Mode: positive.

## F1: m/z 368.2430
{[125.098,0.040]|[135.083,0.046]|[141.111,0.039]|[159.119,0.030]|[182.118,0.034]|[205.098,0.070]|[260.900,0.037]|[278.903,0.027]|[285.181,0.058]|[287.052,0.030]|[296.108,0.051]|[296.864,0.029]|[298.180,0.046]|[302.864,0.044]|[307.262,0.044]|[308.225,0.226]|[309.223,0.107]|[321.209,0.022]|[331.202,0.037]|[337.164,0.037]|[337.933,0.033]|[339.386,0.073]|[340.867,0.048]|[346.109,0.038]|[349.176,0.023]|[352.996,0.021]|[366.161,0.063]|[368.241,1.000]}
Best ion formula, uncertain: C20H34NO5+. Retention 179 s.

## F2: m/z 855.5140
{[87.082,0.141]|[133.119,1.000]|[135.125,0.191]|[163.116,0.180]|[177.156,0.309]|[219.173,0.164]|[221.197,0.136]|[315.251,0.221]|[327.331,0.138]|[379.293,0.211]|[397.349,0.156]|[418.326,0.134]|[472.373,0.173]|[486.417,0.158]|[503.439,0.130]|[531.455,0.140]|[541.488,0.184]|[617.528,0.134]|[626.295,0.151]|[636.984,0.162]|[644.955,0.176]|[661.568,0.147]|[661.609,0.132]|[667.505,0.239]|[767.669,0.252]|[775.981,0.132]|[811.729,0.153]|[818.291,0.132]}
Best ion formula, uncertain: C38H79O20+. A better scan would help confirm this. Retention 199 s.

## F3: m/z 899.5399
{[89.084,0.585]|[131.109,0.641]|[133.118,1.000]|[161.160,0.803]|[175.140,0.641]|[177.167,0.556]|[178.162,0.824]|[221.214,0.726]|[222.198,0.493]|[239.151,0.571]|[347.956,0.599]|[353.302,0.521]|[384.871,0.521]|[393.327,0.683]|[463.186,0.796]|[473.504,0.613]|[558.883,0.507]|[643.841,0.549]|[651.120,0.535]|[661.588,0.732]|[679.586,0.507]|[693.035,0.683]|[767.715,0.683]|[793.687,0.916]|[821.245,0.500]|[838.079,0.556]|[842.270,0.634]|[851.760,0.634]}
Best ion formula, uncertain: C40H83O21+. Another ion of the same compound would help confirm this. Some main peaks are unassigned, so the spectrum may be mixed. Retention 202 s.

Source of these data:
Sample origin: Homo sapiens
Instrument: maXis
Material: facial skin swab
Clinical group: healthy
Method: C18 reverse phase, ESI positive, maXis
Extract: ethanol-water 1:1
Title: Shiseido skin samples
